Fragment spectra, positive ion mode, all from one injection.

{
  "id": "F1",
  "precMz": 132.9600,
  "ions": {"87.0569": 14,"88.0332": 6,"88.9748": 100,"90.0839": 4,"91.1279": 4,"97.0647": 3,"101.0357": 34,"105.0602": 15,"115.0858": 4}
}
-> Likely inorganic or metal-containing ion. This scan alone may not settle the call. Estimated probability 0.78. Eluted at 8.4 min.

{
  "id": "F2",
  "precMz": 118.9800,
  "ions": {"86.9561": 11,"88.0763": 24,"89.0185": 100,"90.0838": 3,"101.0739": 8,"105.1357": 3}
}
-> Likely inorganic or metal-containing ion. This scan alone may not settle the call. Estimated probability 0.78. Eluted at 8.4 min.

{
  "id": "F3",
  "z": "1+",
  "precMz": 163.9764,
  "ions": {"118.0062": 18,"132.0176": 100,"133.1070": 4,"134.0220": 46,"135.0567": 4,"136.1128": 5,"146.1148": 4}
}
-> Reads as iron adduct ion (FeC3H8O4+). This scan alone may not settle the call. Estimated probability 0.89. Eluted at 8.4 min.

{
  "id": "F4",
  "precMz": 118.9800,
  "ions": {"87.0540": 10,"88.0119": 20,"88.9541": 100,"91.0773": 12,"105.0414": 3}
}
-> Likely inorganic or metal-containing ion. This scan alone may not settle the call. Estimated probability 0.78. Eluted at 8.4 min.

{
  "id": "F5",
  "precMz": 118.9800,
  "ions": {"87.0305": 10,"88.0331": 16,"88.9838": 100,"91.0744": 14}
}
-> Likely inorganic or metal-containing ion. This scan alone may not settle the call. Estimated probability 0.78. Eluted at 8.4 min.

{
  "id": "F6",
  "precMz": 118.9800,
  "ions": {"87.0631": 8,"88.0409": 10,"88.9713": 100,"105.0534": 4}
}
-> Likely inorganic or metal-containing ion. Estimated probability 0.80. Eluted at 8.4 min.

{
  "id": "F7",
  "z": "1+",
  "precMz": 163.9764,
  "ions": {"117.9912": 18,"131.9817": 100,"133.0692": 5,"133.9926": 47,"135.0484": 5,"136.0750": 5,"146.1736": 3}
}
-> Reads as iron adduct ion (FeC3H8O4+). This scan alone may not settle the call. Estimated probability 0.89. Eluted at 8.4 min.

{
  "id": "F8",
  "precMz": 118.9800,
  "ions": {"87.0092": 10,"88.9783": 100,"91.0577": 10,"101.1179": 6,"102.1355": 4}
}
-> Likely inorganic or metal-containing ion. This scan alone may not settle the call. Estimated probability 0.78. Eluted at 8.5 min.

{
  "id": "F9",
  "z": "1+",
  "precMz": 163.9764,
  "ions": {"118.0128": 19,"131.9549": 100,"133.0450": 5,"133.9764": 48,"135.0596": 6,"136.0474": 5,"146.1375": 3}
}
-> Reads as iron adduct ion (FeC3H8O4+). This scan alone may not settle the call. Estimated probability 0.89. Eluted at 8.5 min.

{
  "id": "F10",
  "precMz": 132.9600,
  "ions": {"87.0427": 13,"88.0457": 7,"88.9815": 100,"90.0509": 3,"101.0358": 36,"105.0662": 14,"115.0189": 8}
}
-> Likely inorganic or metal-containing ion. This scan alone may not settle the call. Estimated probability 0.78. Eluted at 8.5 min.

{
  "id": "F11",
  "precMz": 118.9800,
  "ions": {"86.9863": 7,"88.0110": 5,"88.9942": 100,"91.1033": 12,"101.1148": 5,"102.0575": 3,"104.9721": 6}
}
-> Likely inorganic or metal-containing ion. This scan alone may not settle the call. Estimated probability 0.78. Eluted at 8.5 min.

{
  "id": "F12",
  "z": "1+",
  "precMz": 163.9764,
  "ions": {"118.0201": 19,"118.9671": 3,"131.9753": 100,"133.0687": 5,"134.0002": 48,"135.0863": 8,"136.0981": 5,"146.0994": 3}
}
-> Reads as iron adduct ion (FeC3H8O4+). This scan alone may not settle the call. Estimated probability 0.89. Eluted at 8.5 min.

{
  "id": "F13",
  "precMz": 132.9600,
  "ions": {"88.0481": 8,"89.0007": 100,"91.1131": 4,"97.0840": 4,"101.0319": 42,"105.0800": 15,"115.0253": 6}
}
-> Likely inorganic or metal-containing ion. This scan alone may not settle the call. Estimated probability 0.78. Eluted at 8.5 min.

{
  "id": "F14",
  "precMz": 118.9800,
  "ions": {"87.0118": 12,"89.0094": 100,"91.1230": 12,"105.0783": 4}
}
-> Likely inorganic or metal-containing ion. This scan alone may not settle the call. Estimated probability 0.78. Eluted at 8.5 min.

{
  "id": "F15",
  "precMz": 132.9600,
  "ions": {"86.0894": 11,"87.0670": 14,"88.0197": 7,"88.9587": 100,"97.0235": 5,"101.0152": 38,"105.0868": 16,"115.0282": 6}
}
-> Likely inorganic or metal-containing ion. This scan alone may not settle the call. Estimated probability 0.78. Eluted at 8.5 min.

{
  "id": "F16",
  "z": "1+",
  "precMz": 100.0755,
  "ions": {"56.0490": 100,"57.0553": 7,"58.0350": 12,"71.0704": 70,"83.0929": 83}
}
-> Best ion formula, uncertain: C5H10NO+. This scan alone may not settle the call. Some main peaks are unassigned, so the spectrum may be mixed. Eluted at 8.5 min.

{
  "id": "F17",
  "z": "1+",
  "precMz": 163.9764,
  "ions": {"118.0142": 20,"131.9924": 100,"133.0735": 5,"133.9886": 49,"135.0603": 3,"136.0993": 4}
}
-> Likely inorganic or metal-containing ion. This scan alone may not settle the call. Estimated probability 0.78. Eluted at 8.5 min.

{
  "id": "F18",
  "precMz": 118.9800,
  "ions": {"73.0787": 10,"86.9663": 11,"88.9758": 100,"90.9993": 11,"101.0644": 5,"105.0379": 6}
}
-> Likely inorganic or metal-containing ion. This scan alone may not settle the call. Estimated probability 0.78. Eluted at 8.5 min.

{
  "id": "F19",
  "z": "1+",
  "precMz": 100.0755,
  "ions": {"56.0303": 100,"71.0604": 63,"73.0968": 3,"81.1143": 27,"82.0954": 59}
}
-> Best ion formula, uncertain: C5H10NO+. Some main peaks are unassigned, so the spectrum may be mixed. Eluted at 8.5 min.

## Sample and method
Organism or sample type: Homo sapiens
Instrument: LTQ Orbitrap Velos (Thermo Scientific)
Preparation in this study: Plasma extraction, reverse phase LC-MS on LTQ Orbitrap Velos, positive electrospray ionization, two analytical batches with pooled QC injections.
Material: maternal plasma
Project: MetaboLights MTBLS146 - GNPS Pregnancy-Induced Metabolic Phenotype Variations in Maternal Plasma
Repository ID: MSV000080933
